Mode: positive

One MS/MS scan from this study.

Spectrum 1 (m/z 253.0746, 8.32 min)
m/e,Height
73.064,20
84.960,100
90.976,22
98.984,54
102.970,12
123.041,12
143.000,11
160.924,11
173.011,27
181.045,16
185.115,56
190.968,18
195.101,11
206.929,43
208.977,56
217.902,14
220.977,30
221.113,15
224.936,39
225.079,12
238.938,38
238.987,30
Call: Precursor loses CO to 225.079. Low-mass fragments fit 73.064 C4H9O+. No confident formula. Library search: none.
